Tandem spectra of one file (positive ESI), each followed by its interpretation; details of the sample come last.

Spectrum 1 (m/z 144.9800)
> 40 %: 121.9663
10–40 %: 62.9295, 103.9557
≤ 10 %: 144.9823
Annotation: Likely inorganic or metal-containing ion. This scan alone may not settle the call. RT 10.9 min.

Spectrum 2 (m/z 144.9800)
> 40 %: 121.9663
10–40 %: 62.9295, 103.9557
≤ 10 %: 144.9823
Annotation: Likely inorganic or metal-containing ion. This scan alone may not settle the call. RT 11.4 min.

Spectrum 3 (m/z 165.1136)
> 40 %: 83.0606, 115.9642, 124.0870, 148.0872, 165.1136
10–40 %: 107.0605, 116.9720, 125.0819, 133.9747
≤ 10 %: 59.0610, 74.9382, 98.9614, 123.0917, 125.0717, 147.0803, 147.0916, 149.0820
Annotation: Neutral losses: NH3 to 148.0872. Assigned ions: 148.0872 C8H10N3+, 124.0870 C6H10N3+, 83.0606 C4H7N2+. Ion formula probably C8H13N4+. RT 11.2 min.

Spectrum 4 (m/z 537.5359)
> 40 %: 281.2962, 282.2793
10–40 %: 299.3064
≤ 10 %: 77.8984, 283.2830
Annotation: Main product ions: 299.3064 C18H39N2O+, 282.2793 C18H36NO+, 281.2962 C18H37N2+. [M+H]+ of C34H68N2O2; a weak lead is N-[2-(hexadecanoylamino)ethyl]hexadecanamide, CCCCCCCCCCCCCCCC(=O)NCCNC(=O)CCCCCCCCCCCCCCC or something close to it. RT 11.0 min.
Structure candidates for C34H68N2O2 [M+H]+, most likely first: N-[2-(hexadecanoylamino)ethyl]hexadecanamide, CCCCCCCCCCCCCCCC(=O)NCCNC(=O)CCCCCCCCCCCCCCC 0.68; not listed 0.32

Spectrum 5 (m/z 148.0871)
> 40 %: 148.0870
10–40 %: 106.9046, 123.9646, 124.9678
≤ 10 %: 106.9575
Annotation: Ion formula C8H10N3+; adduct and structure open. This scan alone may not settle the call. RT 11.4 min.

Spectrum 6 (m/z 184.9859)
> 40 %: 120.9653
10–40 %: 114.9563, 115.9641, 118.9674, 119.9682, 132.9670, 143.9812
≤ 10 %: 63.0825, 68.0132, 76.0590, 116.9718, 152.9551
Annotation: Likely inorganic or metal-containing ion. RT 11.0 min.

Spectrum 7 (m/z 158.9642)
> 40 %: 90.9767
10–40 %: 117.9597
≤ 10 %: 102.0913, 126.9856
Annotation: Likely inorganic or metal-containing ion. RT 11.2 min.

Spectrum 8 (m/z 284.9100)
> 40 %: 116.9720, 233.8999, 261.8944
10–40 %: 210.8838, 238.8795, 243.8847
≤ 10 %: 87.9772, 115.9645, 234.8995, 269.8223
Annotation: Likely inorganic or metal-containing ion. RT 11.2 min.

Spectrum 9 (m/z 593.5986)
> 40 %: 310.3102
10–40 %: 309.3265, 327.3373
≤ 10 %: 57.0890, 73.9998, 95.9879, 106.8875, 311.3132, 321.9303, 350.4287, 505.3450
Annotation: Fragment formulas: 327.3373 C20H43N2O+, 310.3102 C20H40NO+, 309.3265 C20H41N2+. Likely CCCCCCCCCCCCCCCCCC(=O)NCCNC(=O)CCCCCCCCCCCCCCCCC or a close isomer (C38H76N2O2, [M+H]+). RT 11.5 min.
Structure candidates for C38H76N2O2 [M+H]+, most likely first: CCCCCCCCCCCCCCCCCC(=O)NCCNC(=O)CCCCCCCCCCCCCCCCC 0.75; not listed 0.25

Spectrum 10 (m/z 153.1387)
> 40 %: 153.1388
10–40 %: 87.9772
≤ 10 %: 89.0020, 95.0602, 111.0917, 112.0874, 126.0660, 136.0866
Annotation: Neutral losses: C3H6 to 111.0917. Ion formula probably C9H17N2+. This scan alone may not settle the call. RT 11.3 min.

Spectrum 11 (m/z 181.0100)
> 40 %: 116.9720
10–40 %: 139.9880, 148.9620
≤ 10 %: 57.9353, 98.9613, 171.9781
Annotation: Likely inorganic or metal-containing ion. RT 11.3 min.

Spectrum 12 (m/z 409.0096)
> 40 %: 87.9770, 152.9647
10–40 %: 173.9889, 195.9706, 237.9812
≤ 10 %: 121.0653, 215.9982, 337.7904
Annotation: Likely inorganic or metal-containing ion. RT 11.3 min.

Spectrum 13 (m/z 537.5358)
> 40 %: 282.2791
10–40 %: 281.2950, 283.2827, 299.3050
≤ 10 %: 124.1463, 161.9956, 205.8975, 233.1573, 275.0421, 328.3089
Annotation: Assigned ions: 282.2791 C18H36NO+, 281.2950 C18H37N2+. [M+H]+ of C34H68N2O2; a weak lead is N-[2-(hexadecanoylamino)ethyl]hexadecanamide, CCCCCCCCCCCCCCCC(=O)NCCNC(=O)CCCCCCCCCCCCCCC or something close to it. Likely class: Fatty Acyls. RT 11.5 min.
Structure candidates for C34H68N2O2 [M+H]+, most likely first: N-[2-(hexadecanoylamino)ethyl]hexadecanamide, CCCCCCCCCCCCCCCC(=O)NCCNC(=O)CCCCCCCCCCCCCCC 0.68; not listed 0.32

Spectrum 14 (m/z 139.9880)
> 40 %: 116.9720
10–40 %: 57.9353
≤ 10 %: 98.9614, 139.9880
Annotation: Likely inorganic or metal-containing ion. RT 11.1 min.

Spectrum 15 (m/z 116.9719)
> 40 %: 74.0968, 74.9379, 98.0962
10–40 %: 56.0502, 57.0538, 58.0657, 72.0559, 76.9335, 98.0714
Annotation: Formula: undetermined. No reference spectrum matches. RT 11.3 min.

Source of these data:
MS platform: Q Exactive
Sample: run type: blank
Title: ABX 3D Mouse Plates 22-28
